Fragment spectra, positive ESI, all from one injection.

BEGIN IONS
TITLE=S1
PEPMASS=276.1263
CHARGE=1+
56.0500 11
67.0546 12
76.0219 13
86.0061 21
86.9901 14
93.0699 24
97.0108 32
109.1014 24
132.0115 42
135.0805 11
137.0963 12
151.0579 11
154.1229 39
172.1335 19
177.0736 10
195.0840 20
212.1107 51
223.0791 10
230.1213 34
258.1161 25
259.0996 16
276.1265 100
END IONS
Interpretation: Tentatively 2-(7-carboxyheptyl)-1,3-thiazolidine-4-carboxylic acid, O=C(O)CCCCCCCC1NC(C(=O)O)CS1 (C12H21NO4S, [M+H]+). Class: Carboxylic acids and derivatives. Elutes at 168 s.
Candidates for C12H21NO4S [M+H]+, with the chance of each: 2-(7-carboxyheptyl)-1,3-thiazolidine-4-carboxylic acid, O=C(O)CCCCCCCC1NC(C(=O)O)CS1, p=0.68 | none of these, p=0.32
Annotated peaks: 56.0500 C3H6N+ | 67.0546 C5H7+ | 76.0219 C2H6NS+ | 86.0061 C3H4NS+ | 86.9901 C3H3OS+ | 93.0699 C7H9+ | 97.0108 C5H5S+ | 109.1014 C8H13+ | 132.0115 C4H6NO2S+ | 135.0805 C9H11O+ | 137.0963 C9H13O+ | 151.0579 C9H11S+ | 154.1229 C9H16NO+ | 172.1335 C9H18NO2+ | 177.0736 C11H13S+ loss of CH9NO4 | 195.0840 C11H15OS+ loss of CH7NO3 | 212.1107 C11H18NOS+ loss of CH2O2 + H2O | 223.0791 C12H15O2S+ loss of 2 H2O + NH3 | 230.1213 C11H20NO2S+ loss of CH2O2 | 258.1161 C12H20NO3S+ loss of H2O | 259.0996 C12H19O4S+ loss of NH3 | 276.1265 C12H22NO4S+ precursor

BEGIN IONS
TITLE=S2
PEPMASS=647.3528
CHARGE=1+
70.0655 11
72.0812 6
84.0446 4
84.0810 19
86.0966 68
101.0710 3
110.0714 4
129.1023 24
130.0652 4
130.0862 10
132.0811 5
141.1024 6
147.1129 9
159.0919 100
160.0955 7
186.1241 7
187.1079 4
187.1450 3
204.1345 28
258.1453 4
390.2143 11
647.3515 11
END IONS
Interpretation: Tentative composition C28H49N6O11+. The selected precursor is its M+2 isotope peak. Elutes at 170 s.

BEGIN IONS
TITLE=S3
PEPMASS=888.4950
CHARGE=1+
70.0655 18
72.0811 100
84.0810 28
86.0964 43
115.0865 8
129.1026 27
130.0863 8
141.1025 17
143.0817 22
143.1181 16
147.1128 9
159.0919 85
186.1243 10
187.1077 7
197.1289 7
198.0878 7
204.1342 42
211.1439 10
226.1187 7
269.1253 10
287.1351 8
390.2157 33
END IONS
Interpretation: Tentative composition C41H66N11O11+. Elutes at 171 s.
Annotated peaks: 70.0655 C4H8N+ | 72.0811 C4H10N+ | 84.0810 C5H10N+ | 86.0964 C5H12N+ | 115.0865 C5H11N2O+ | 129.1026 C6H13N2O+ | 130.0863 C6H12NO2+ | 141.1025 C7H13N2O+ | 143.0817 C6H11N2O2+ | 143.1181 C7H15N2O+ | 147.1128 C6H15N2O2+ | 159.0919 C10H11N2+ | 186.1243 C8H16N3O2+ | 187.1077 C8H15N2O3+ | 197.1289 C10H17N2O2+ | 198.0878 C8H12N3O3+ | 204.1342 C8H18N3O3+ | 211.1439 C11H19N2O2+ | 226.1187 C10H16N3O3+ | 287.1351 C11H19N4O5+ | 390.2157 C20H24N9+

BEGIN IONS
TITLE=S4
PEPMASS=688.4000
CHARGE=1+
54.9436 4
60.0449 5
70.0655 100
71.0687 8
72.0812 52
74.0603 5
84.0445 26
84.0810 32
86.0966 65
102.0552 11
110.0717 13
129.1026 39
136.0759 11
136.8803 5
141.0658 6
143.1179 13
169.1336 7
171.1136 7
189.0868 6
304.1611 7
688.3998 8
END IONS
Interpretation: By mass alone: 171.1136 C8H15N2O2+, 169.1336 C9H17N2O+, 143.1179 C7H15N2O+, 141.0658 C6H9N2O2+, 136.0759 C8H10NO+, 129.1026 C6H13N2O+, 110.0717 C5H8N3+, 102.0552 C4H8NO2+, 86.0966 C5H12N+, 84.0810 C5H10N+, 84.0445 C4H6NO+, 74.0603 C3H8NO+, 72.0812 C4H10N+, 70.0655 C4H8N+, 60.0449 C2H6NO+. Often a marker: 86.0966 (leucine or isoleucine immonium), 84.0810 (lysine or pipecolate immonium), 84.0445 (glutamate or glutamine fragment); isomers are possible. Formula: undetermined. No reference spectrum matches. Elutes at 173 s.

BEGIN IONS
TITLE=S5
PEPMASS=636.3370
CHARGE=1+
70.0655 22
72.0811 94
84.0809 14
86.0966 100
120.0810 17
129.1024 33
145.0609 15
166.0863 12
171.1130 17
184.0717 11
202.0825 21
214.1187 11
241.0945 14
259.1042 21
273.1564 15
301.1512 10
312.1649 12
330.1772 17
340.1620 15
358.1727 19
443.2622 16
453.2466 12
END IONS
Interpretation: Tentative composition C29H46N7O9+. Elutes at 175 s.
Annotated peaks: 70.0655 C4H8N+ | 72.0811 C4H10N+ | 84.0809 C5H10N+ | 86.0966 C5H12N+ | 120.0810 C8H10N+ | 129.1024 C6H13N2O+ | 145.0609 C5H9N2O3+ | 166.0863 C9H12NO2+ | 171.1130 C8H15N2O2+ | 184.0717 C7H10N3O3+ | 202.0825 C7H12N3O4+ | 214.1187 C9H16N3O3+ | 241.0945 C11H15NO5+• | 259.1042 C9H15N4O5+ | 273.1564 C11H21N4O4+ | 301.1512 C12H21N4O5+ | 312.1649 C12H26NO8+ | 340.1620 C14H22N5O5+ | 358.1727 C14H24N5O6+ | 443.2622 C19H35N6O6+ | 453.2466 C20H33N6O6+

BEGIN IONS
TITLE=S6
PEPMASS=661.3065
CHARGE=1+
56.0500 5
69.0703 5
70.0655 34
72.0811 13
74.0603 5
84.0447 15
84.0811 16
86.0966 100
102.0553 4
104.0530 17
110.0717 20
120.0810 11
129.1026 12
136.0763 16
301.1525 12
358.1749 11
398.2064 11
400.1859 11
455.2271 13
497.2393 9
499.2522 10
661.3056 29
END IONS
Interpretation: Likely formula C30H46N4O11 ([M+Na]+, ion C30H46N4NaO11+). A better scan would help confirm this. Elutes at 177 s.
Candidates for C30H46N4O11 [M+Na]+, with the chance of each: CC(C)CC(NC(=O)C(NCC(=O)C(O)C(O)C(O)CO)C(C)O)C(=O)NC(Cc1ccccc1)C(=O)N1CCCC1C(=O)O (in silico), p=0.07 | CC(C)CC(NC(=O)C1CCCN1C(=O)C(NCC(=O)C(O)C(O)C(O)CO)C(C)O)C(=O)NC(Cc1ccccc1)C(=O)O (in silico), p=0.05 | none of these, p=0.88
Annotated peaks: 56.0500 C3H6N+ | 69.0703 C5H9+ | 70.0655 C4H8N+ | 72.0811 C4H10N+ | 74.0603 C3H8NO+ | 84.0447 C4H6NO+ | 84.0811 C5H10N+ | 86.0966 C5H12N+ | 102.0553 C4H8NO2+ | 110.0717 C5H8N3+ | 120.0810 C8H10N+ | 129.1026 C6H13N2O+ | 136.0763 C8H10NO+ | 301.1525 C15H22N2NaO3+ | 358.1749 C17H25N3NaO4+ | 398.2064 C20H29N3NaO4+ | 661.3056 C30H46N4NaO11+ precursor

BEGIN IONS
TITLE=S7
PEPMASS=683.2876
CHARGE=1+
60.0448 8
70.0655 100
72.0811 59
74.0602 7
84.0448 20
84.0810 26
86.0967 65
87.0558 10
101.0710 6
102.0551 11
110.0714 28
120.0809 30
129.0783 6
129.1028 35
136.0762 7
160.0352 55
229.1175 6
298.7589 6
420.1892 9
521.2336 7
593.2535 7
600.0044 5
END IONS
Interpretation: By mass alone: 136.0762 C8H10NO+, 129.1028 C6H13N2O+, 120.0809 C8H10N+, 110.0714 C5H8N3+, 102.0551 C4H8NO2+, 101.0710 C4H9N2O+, 87.0558 C3H7N2O+, 86.0967 C5H12N+, 84.0810 C5H10N+, 84.0448 C4H6NO+, 74.0602 C3H8NO+, 72.0811 C4H10N+, 70.0655 C4H8N+, 60.0448 C2H6NO+. Often a marker: 120.0809 (phenylalanine immonium), 110.0714 (histidine immonium), 86.0967 (leucine or isoleucine immonium); isomers are possible. Formula: undetermined. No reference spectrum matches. Elutes at 179 s.

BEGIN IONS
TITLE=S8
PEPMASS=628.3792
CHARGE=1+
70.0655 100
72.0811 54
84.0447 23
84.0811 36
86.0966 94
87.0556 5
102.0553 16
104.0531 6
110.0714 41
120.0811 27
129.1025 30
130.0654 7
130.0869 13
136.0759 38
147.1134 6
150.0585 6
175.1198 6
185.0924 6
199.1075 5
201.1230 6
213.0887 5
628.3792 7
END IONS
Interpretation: By mass alone: 147.1134 C6H15N2O2+, 136.0759 C8H10NO+, 130.0869 C6H12NO2+, 130.0654 C9H8N+, 129.1025 C6H13N2O+, 120.0811 C8H10N+, 110.0714 C5H8N3+, 102.0553 C4H8NO2+, 87.0556 C3H7N2O+, 86.0966 C5H12N+, 84.0811 C5H10N+, 84.0447 C4H6NO+, 72.0811 C4H10N+, 70.0655 C4H8N+. Often a marker: 136.0759 (tyrosine immonium), 120.0811 (phenylalanine immonium), 110.0714 (histidine immonium); isomers are possible. Formula candidates: C31H54N3O10+ (92% of fragment height). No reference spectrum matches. Elutes at 189 s.

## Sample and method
Source: Mus musculus
Instrument: Q Exactive
Sample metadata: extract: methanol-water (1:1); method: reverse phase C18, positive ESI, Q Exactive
Title: ABX 3D Mouse Plates 1-16
